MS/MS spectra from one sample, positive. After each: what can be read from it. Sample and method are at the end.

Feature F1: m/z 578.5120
59.061=3
91.930=9
120.106=3
146.118=5 (C7H16NO2+)
300.291=100 (C18H38NO2+)
301.141=3
301.294=12
324.840=3
403.853=3
578.514=85 (C34H69NNaO4+ (precursor))
Which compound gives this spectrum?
Best ion formula, uncertain: C34H69NNaO4+. This ion alone may not settle the call. Retention time: 11.5 min.

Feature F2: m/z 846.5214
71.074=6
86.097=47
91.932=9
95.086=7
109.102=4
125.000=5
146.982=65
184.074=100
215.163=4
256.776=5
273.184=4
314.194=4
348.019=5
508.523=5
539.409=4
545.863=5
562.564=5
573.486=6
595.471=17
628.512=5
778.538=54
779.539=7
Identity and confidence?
Low-mass fragments fit 95.086 C7H11+, 86.097 C5H12N+. No formula scored well. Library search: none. Retention time: 11.6 min.

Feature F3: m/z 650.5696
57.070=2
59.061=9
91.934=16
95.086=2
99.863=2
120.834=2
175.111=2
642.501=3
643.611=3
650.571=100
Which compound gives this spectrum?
Low-mass fragments fit 95.086 C7H11+, 59.061 C2H7N2+, 57.070 C4H9+. No formula scored well. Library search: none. Retention time: 11.6 min.

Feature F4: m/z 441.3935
53.060=3
57.071=42 (C4H9+)
59.061=100
63.982=4
66.004=4
71.087=51 (C5H11+)
83.050=8 (C5H7O+)
85.102=11 (C6H13+)
87.045=5 (C4H7O2+)
91.928=26
91.935=11
101.061=40 (C5H9O2+)
102.129=7
111.045=44 (C6H7O2+)
129.055=48 (C6H9O3+)
147.065=42 (C6H11O4+)
221.154=5 (C14H21O2+)
339.102=6
Annotation?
Ion C27H53O4+, likely [M+H]+ of C27H52O4; structure open. Retention time: 11.7 min.
Candidates for C27H52O4 [M+H]+, with the chance of each: CCCCCCCCCCCCCOC(=O)CCCCC(=O)OCCCCCCCC (in silico): 14% | none of these: 86%

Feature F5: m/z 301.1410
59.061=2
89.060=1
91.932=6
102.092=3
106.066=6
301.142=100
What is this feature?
Low-mass fragments fit 106.066 C7H8N+, 89.060 C4H9O2+, 59.061 C2H7N2+. No formula scored well. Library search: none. Retention time: 11.4 min.

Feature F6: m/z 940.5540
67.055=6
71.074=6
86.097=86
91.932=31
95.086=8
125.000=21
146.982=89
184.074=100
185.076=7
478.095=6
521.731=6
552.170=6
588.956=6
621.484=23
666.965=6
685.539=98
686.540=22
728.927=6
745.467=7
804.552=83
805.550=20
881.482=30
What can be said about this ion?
Neutral losses: C3H9N to 881.482. Low-mass fragments fit 95.086 C7H11+, 86.097 C5H12N+, 67.055 C5H7+. No formula scored well. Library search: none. Retention time: 11.5 min.

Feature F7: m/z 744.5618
59.061=5
60.081=2
66.064=1
69.071=1
71.074=2
71.087=1
73.029=1
81.071=1
86.097=19 (C5H12N+)
88.112=2
91.931=13
95.086=2
125.000=6 (C2H6O4P+)
128.851=2
156.167=1
184.074=100 (C5H15NO4P+)
185.078=2
201.058=1
466.523=1
607.913=2
624.461=2
744.557=12 (C41H79NO8P+ (precursor))
What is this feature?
Best ion formula, uncertain: C41H79NO8P+. A better scan would help confirm this. Retention time: 11.5 min.

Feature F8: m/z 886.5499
71.074=1
86.097=26 (C5H12N+)
91.928=3
91.934=3
104.108=2
125.000=12
139.016=3
146.983=2
184.074=100
185.077=3
198.090=11
756.560=2
828.522=1
850.572=1
851.562=1
886.552=22 (C48H82NNaO10P+ (precursor))
Identity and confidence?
Best ion formula, uncertain: C48H82NNaO10P+. This ion alone may not settle the call. Retention time: 11.4 min.

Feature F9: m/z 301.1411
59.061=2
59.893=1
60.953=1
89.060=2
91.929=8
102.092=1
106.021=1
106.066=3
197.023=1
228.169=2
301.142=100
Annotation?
Low-mass fragments fit 106.066 C7H8N+, 89.060 C4H9O2+, 59.061 C2H7N2+. No formula scored well. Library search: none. Retention time: 11.6 min.

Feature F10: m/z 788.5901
59.061=4
73.029=3
86.097=13 (C5H12N+)
88.113=11 (C5H14N+)
91.930=15
125.000=10 (C2H6O4P+)
184.074=100
185.078=2
730.538=9 (C40H77NO8P+)
Which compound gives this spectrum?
Best ion formula, uncertain: C42H83N3O8P+. Retention time: 11.4 min.

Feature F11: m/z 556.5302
57.071=4 (C4H9+)
61.949=1
69.070=1
70.066=5 (C4H8N+)
71.086=3 (C5H11+)
72.081=1
83.086=1
85.102=2 (C6H13+)
86.097=1
88.077=2
95.086=2
132.102=5 (C6H14NO2+)
146.118=6 (C7H16NO2+)
212.238=2
256.265=3 (C16H34NO+)
283.264=59 (C18H35O2+)
284.267=7
300.290=44 (C18H38NO2+)
301.294=6
318.301=3 (C18H40NO3+)
494.498=2
556.531=100 (C34H70NO4+ (precursor))
What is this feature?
Best ion formula, uncertain: C34H70NO4+. Retention time: 11.4 min.

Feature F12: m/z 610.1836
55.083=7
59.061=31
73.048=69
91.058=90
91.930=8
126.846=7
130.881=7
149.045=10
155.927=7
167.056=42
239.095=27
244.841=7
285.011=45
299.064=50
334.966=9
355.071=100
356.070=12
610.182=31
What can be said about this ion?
Likely siloxane background ion. Retention time: 11.4 min.

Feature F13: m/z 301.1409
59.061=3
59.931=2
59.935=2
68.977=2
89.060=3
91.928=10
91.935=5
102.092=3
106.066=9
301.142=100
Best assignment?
Low-mass fragments fit 106.066 C7H8N+, 89.060 C4H9O2+, 59.061 C2H7N2+. No formula scored well. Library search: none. Retention time: 11.5 min.

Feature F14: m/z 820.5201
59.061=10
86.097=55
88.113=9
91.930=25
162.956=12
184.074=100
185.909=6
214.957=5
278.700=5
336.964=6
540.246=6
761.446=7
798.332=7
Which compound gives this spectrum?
Low-mass fragments fit 88.113 C5H14N+, 86.097 C5H12N+, 59.061 C2H7N2+. No formula scored well. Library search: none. Retention time: 11.7 min.

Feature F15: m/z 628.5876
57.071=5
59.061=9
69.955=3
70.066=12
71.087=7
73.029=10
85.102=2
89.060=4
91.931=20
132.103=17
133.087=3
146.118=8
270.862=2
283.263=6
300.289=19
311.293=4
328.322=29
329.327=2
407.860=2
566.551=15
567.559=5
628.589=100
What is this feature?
Low-mass fragments fit 89.060 C4H9O2+, 85.102 C6H13+, 73.029 C3H5O2+, 71.087 C5H11+, 70.066 C4H8N+, 59.061 C2H7N2+, 57.071 C4H9+. No formula scored well. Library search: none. Retention time: 11.4 min.

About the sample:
Species: Homo sapiens
MS platform: Q-Exactive
Preparation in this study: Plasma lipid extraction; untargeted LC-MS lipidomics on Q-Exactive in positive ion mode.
Clinical group: early-stage lung cancer
Material: plasma
Method: positive mode LC-MS, Q-Exactive
Study: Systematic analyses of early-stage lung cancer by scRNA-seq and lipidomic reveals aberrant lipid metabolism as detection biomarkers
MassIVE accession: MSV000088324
